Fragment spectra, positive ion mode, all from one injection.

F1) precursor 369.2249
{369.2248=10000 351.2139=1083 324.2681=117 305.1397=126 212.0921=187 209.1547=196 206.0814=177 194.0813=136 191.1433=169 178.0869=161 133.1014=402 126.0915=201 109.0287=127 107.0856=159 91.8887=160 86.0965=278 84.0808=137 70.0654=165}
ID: Losses from the precursor: H2O to 351.2139. Low-mass fragments fit 133.1014 C10H13+, 126.0915 C7H12NO+, 109.0287 C6H5O2+, 107.0856 C8H11+, 86.0965 C5H12N+, 84.0808 C5H10N+, 70.0654 C4H8N+. Commonly read as 86.0965 (leucine or isoleucine immonium), 70.0654 (proline immonium), though other structures fit. Retention 169 s.

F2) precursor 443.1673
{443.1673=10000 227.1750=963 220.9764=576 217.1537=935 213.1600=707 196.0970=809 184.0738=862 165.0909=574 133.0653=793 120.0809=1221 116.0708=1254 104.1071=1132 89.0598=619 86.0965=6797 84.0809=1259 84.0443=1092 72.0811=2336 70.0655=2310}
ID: Low-mass fragments fit 120.0809 C8H10N+, 116.0708 C5H10NO2+, 104.1071 C5H14NO+, 89.0598 C4H9O2+, 86.0965 C5H12N+, 84.0809 C5H10N+, 84.0443 C4H6NO+, 72.0811 C4H10N+, 70.0655 C4H8N+. Commonly read as 120.0809 (phenylalanine immonium), 104.1071 (choline), 84.0809 (lysine or pipecolate immonium), though other structures fit. Retention 169 s.

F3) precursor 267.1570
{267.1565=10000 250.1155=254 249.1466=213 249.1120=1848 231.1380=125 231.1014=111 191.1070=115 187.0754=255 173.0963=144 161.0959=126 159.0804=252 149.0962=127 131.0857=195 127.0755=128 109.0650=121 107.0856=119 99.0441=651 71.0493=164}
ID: Tentative composition C13H24NaO4+. A better scan would help confirm this. Retention 170 s.

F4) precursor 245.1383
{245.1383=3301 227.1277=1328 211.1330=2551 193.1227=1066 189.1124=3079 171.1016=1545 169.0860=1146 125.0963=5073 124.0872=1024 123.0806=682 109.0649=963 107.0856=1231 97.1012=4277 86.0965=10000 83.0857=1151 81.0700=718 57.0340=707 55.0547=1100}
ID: Losses from the precursor: H2O to 227.1277, C6H10O5 to 83.0857. Low-mass fragments fit 171.1016 C9H15O3+, 125.0963 C8H13O+, 124.0872 C6H10N3+, 123.0806 C8H11O+, 109.0649 C7H9O+, 107.0856 C8H11+, 97.1012 C7H13+, 86.0965 C5H12N+, 83.0857 C6H11+, 81.0700 C6H9+, 57.0340 C3H5O+, 55.0547 C4H7+. Commonly read as 86.0965 (leucine or isoleucine immonium), though other structures fit. Retention 170 s.

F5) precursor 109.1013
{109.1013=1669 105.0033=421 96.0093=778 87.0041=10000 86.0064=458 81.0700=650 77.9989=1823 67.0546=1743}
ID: Ion formula C8H13+; adduct and structure open. A better scan would help confirm this. Some main peaks are unassigned, so the spectrum may be mixed. Retention 171 s.

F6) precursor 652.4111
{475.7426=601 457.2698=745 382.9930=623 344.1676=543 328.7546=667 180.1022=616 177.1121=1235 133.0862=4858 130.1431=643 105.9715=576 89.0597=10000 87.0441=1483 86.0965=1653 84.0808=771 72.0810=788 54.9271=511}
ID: Likely HO-PEG14-OH, OCCOCCOCCOCCOCCOCCOCCOCCOCCOCCOCCOCCOCCOCCO (C28H58O15, [M+NH4]+). Class: Organooxygen compounds. Retention 172 s.
Possible structures for C28H58O15 [M+NH4]+ (probability): HO-PEG14-OH, OCCOCCOCCOCCOCCOCCOCCOCCOCCOCCOCCOCCOCCOCCO, p=0.82 | none of these, p=0.18
Peak formulas, by exact mass: 180.1022: C10H14NO2+ | 177.1121: C8H17O4+ (*CCOCCOCCOCCO) | 133.0862: C6H13O3+ (*CCOCCOCCO) | 89.0597: C4H9O2+ (*CCOCCO) | 87.0441: C4H7O2+

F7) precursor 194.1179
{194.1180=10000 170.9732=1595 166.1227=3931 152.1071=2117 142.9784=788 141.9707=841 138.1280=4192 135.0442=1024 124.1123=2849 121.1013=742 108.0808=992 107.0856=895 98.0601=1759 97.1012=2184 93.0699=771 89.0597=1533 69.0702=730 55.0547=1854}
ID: Tentative composition C11H16NO2+. A better scan would help confirm this. Retention 172 s.
Peak formulas, by exact mass: 194.1180: C11H16NO2+ precursor | 166.1227: C10H16NO+ loss of CO | 152.1071: C9H14NO+ loss of C2H2O | 138.1280: C9H16N+ loss of C2O2 | 135.0442: C8H7O2+ loss of C3H9N | 124.1123: C8H14N+ loss of C3H2O2 | 121.1013: C9H13+ loss of C2H3NO2 | 108.0808: C7H10N+ loss of C4H6O2 | 107.0856: C8H11+ loss of C3H5NO2 | 98.0601: C5H8NO+ loss of C6H8O | 97.1012: C7H13+ loss of C4H3NO2 | 93.0699: C7H9+ | 69.0702: C5H9+ | 55.0547: C4H7+

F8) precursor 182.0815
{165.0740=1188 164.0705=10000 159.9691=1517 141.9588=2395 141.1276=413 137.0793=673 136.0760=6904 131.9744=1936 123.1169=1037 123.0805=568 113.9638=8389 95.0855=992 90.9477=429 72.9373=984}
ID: Ion C9H12NO3+, likely [M+H]+ of C9H11NO3; structure open. Retention 173 s.
Peak formulas, by exact mass: 164.0705: C9H10NO2+ loss of H2O | 136.0760: C8H10NO+ loss of CH2O2 | 123.0805: C8H11O+ loss of CHNO2 | 95.0855: C7H11+ loss of C2HNO3

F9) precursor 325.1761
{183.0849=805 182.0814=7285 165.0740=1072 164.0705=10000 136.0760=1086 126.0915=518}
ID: Tentative composition C16H25N2O5+. This ion alone may not settle the call. Retention 175 s.
Peak formulas, by exact mass: 182.0814: C9H12NO3+ | 164.0705: C9H10NO2+ | 136.0760: C8H10NO+ | 126.0915: C7H12NO+

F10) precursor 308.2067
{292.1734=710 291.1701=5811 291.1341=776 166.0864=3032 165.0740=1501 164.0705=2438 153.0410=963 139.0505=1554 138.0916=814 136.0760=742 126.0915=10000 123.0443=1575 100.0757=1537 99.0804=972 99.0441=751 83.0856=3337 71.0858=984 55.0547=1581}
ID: Tentative composition C14H30NO6+. A better scan would help confirm this. Retention 175 s.
Peak formulas, by exact mass: 166.0864: C9H12NO2+ | 164.0705: C9H10NO2+ | 138.0916: C8H12NO+ | 136.0760: C8H10NO+ | 126.0915: C7H12NO+ | 123.0443: C7H7O2+ | 100.0757: C5H10NO+ | 99.0804: C6H11O+ | 99.0441: C5H7O2+ | 83.0856: C6H11+ | 71.0858: C5H11+ | 55.0547: C4H7+

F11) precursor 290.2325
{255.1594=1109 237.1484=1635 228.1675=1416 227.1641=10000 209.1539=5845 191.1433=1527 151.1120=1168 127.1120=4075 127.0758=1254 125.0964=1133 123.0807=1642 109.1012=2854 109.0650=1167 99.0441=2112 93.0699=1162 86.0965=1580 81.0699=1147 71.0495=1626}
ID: Ion C15H32NO4+, likely [M+NH4]+ of C15H28O4; structure open. Retention 176 s.
Peak formulas, by exact mass: 227.1641: C13H23O3+ loss of C2H9NO | 209.1539: C13H21O2+ loss of C2H11NO2 | 191.1433: C13H19O+ loss of C2H13NO3 | 151.1120: C10H15O+ | 127.1120: C8H15O+ | 127.0758: C7H11O2+ | 125.0964: C8H13O+ | 123.0807: C8H11O+ | 109.1012: C8H13+ | 109.0650: C7H9O+ | 99.0441: C5H7O2+ | 93.0699: C7H9+ | 81.0699: C6H9+ | 71.0495: C4H7O+

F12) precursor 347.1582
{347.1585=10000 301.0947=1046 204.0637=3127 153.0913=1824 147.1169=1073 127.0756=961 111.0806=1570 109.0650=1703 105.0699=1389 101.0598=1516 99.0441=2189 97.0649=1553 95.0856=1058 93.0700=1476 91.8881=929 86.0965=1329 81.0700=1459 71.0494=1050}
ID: Low-mass fragments fit 153.0913 C9H13O2+, 147.1169 C11H15+, 127.0756 C7H11O2+, 111.0806 C7H11O+, 109.0650 C7H9O+, 105.0699 C8H9+, 101.0598 C5H9O2+, 99.0441 C5H7O2+, 97.0649 C6H9O+, 95.0856 C7H11+, 93.0700 C7H9+, 86.0965 C5H12N+, 81.0700 C6H9+, 71.0494 C4H7O+. Commonly read as 86.0965 (leucine or isoleucine immonium), though other structures fit. Retention 177 s.

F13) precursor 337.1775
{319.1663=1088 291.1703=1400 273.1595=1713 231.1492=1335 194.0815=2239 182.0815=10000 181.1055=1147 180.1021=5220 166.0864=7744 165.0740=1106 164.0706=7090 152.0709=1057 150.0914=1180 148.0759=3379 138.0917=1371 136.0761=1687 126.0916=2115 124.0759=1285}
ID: Losses from the precursor: H2O to 319.1663. Low-mass fragments fit 152.0709 C8H10NO2+, 150.0914 C9H12NO+, 138.0917 C8H12NO+, 136.0761 C8H10NO+, 126.0916 C7H12NO+, 124.0759 C7H10NO+. Commonly read as 136.0761 (tyrosine immonium), though other structures fit. Retention 177 s.

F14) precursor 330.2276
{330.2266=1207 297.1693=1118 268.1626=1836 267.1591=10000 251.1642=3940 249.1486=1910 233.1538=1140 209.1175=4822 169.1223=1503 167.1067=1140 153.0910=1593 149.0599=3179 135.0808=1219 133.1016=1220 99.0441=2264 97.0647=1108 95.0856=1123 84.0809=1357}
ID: Ion C17H32NO5+, likely [M+NH4]+ of C17H28O5; structure open. Retention 178 s.
Possible structures for C17H28O5 [M+NH4]+ (probability): Arteether, CCOC1OC2OC3(C)CCC4C(C)CCC(C1C)C24OO3, p=0.22 | none of these, p=0.78
Peak formulas, by exact mass: 330.2266: C17H32NO5+ precursor | 267.1591: C15H23O4+ loss of C2H9NO | 251.1642: C15H23O3+ loss of C2H9NO2 | 249.1486: C15H21O3+ loss of C2H11NO2 | 233.1538: C15H21O2+ loss of C2H11NO3 | 169.1223: C10H17O2+ | 167.1067: C10H15O2+ | 153.0910: C9H13O2+ | 149.0599: C9H9O2+ | 135.0808: C9H11O+ | 133.1016: C10H13+ | 99.0441: C5H7O2+ | 97.0647: C6H9O+ | 95.0856: C7H11+

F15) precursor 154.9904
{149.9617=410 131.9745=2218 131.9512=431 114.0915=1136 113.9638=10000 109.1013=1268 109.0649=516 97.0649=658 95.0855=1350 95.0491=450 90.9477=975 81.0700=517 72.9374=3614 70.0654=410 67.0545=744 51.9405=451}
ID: Reads as iron adduct ion (FeC4H7N2O+). Retention 179 s.

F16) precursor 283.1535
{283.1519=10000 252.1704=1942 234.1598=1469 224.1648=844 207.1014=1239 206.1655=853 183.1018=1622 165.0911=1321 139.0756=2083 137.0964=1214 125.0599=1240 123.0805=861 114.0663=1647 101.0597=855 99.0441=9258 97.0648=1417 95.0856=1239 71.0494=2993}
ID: Losses from the precursor: C6H10O4 to 137.0964. Formula candidates: C15H23O5+ 0.76. Top candidate: [M+H]+ of C15H22O5. If C15H23O5+: fragment formulas: 207.1014 C12H15O3+, 183.1018 C10H15O3+, 165.0911 C10H13O2+, 139.0756 C8H11O2+, 137.0964 C9H13O+, 125.0599 C7H9O2+, 123.0805 C8H11O+, 101.0597 C5H9O2+, 99.0441 C5H7O2+, 97.0648 C6H9O+, 95.0856 C7H11+, 71.0494 C4H7O+. Retention 180 s.

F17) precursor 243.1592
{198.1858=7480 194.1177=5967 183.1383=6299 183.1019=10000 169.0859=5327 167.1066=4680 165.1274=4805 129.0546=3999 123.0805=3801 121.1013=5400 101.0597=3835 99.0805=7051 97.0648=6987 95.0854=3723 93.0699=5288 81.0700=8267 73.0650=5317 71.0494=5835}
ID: Ion C13H23O4+, likely [M+H]+ of C13H22O4; structure open. Retention 182 s.
Peak formulas, by exact mass: 183.1383: C11H19O2+ loss of C2H4O2 | 183.1019: C10H15O3+ loss of C3H8O | 169.0859: C9H13O3+ loss of C4H10O | 167.1066: C10H15O2+ loss of C3H8O2 | 165.1274: C11H17O+ loss of C2H6O3 | 129.0546: C6H9O3+ | 123.0805: C8H11O+ | 121.1013: C9H13+ | 101.0597: C5H9O2+ | 99.0805: C6H11O+ | 97.0648: C6H9O+ | 95.0854: C7H11+ | 93.0699: C7H9+ | 81.0700: C6H9+ | 73.0650: C4H9O+ | 71.0494: C4H7O+

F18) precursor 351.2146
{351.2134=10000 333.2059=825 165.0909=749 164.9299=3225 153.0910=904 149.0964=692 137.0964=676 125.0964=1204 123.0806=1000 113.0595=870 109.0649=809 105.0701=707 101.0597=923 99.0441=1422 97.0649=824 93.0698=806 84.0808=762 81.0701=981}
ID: Low-mass fragments fit 149.0964 C10H13O+, 137.0964 C9H13O+, 125.0964 C8H13O+, 123.0806 C8H11O+, 113.0595 C6H9O2+, 109.0649 C7H9O+, 105.0701 C8H9+, 101.0597 C5H9O2+, 99.0441 C5H7O2+, 97.0649 C6H9O+, 93.0698 C7H9+, 84.0808 C5H10N+, 81.0701 C6H9+. Commonly read as 84.0808 (lysine or pipecolate immonium), though other structures fit. Retention 182 s.

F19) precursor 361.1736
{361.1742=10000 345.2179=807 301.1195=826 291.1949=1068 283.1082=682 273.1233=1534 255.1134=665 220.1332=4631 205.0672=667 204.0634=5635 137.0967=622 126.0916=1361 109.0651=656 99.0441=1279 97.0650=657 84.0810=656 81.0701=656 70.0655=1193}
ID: Low-mass fragments fit 137.0967 C9H13O+, 126.0916 C7H12NO+, 109.0651 C7H9O+, 99.0441 C5H7O2+, 97.0650 C6H9O+, 84.0810 C5H10N+, 81.0701 C6H9+, 70.0655 C4H8N+. Commonly read as 70.0655 (proline immonium), though other structures fit. Retention 184 s.

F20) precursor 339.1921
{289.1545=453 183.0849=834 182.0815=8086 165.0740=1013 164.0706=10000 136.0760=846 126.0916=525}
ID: Low-mass fragments fit 136.0760 C8H10NO+, 126.0916 C7H12NO+. Formula candidates: C17H27N2O5+ 0.42. Retention 184 s.

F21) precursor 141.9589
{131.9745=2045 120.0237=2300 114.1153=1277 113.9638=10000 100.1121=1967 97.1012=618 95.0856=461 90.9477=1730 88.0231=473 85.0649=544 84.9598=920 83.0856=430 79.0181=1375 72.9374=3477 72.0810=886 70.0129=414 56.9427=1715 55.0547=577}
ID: Reads as inorganic or metal-containing ion. Retention 184 s.

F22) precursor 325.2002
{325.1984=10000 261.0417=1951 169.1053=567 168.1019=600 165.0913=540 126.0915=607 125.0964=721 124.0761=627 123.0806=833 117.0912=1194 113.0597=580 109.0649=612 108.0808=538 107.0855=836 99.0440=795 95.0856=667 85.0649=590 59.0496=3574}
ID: Low-mass fragments fit 165.0913 C10H13O2+, 126.0915 C7H12NO+, 125.0964 C8H13O+, 124.0761 C7H10NO+, 123.0806 C8H11O+, 117.0912 C6H13O2+, 113.0597 C6H9O2+, 109.0649 C7H9O+, 108.0808 C7H10N+, 107.0855 C8H11+, 99.0440 C5H7O2+, 95.0856 C7H11+, 85.0649 C5H9O+, 59.0496 C3H7O+. Retention 185 s.

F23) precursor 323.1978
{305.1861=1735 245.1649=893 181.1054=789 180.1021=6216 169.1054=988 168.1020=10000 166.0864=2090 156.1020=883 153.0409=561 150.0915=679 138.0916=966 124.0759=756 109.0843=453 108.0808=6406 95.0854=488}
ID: Tentative composition C17H27N2O4+. Retention 186 s.
Peak formulas, by exact mass: 305.1861: C17H25N2O3+ loss of H2O | 245.1649: C15H21N2O+ loss of C2H6O3 | 180.1021: C10H14NO2+ | 168.1020: C9H14NO2+ | 166.0864: C9H12NO2+ | 156.1020: C8H14NO2+ | 150.0915: C9H12NO+ | 138.0916: C8H12NO+ | 124.0759: C7H10NO+ | 108.0808: C7H10N+ | 95.0854: C7H11+

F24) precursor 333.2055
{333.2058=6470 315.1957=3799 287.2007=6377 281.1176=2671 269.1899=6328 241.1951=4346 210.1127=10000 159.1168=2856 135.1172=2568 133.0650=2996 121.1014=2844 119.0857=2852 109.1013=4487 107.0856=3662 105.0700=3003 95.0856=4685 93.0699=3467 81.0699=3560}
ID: Ion C20H29O4+, likely [M+H]+ of C20H28O4; structure open. Retention 187 s.
Possible structures for C20H28O4 [M+H]+ (probability): pinusolidic acid, C=C1CCC2C(C)(C(=O)O)CCCC2(C)C1CCC1=CCOC1=O, p=0.09 | CC1CCC2(C)C(C(=O)O)=CCCC2C1(C)CCC1=CC(=O)OC1, p=0.03 | none of these, p=0.88
Peak formulas, by exact mass: 333.2058: C20H29O4+ precursor | 315.1957: C20H27O3+ loss of H2O | 287.2007: C19H27O2+ loss of CH2O2 | 269.1899: C19H25O+ loss of CH2O2 + H2O | 241.1951: C18H25+ loss of C2H4O4 | 159.1168: C12H15+ | 135.1172: C10H15+ | 133.0650: C9H9O+ | 121.1014: C9H13+ | 119.0857: C9H11+ | 109.1013: C8H13+ | 107.0856: C8H11+ | 105.0700: C8H9+ | 95.0856: C7H11+ | 93.0699: C7H9+ | 81.0699: C6H9+

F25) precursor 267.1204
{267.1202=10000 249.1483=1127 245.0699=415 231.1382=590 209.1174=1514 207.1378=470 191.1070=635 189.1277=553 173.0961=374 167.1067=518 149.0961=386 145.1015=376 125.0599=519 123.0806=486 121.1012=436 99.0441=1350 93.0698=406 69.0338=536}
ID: Ion C12H20NaO5+, likely [M+Na]+ of C12H20O5; structure open. Retention 187 s.
Peak formulas, by exact mass: 267.1202: C12H20NaO5+ precursor | 209.1174: C12H17O3+ loss of H3NaO2 | 191.1070: C12H15O2+ loss of H5NaO3 | 173.0961: C12H13O+ loss of H7NaO4 | 167.1067: C10H15O2+ | 149.0961: C10H13O+ | 145.1015: C11H13+ | 125.0599: C7H9O2+ | 123.0806: C8H11O+ | 121.1012: C9H13+ | 99.0441: C5H7O2+ | 93.0698: C7H9+ | 69.0338: C4H5O+
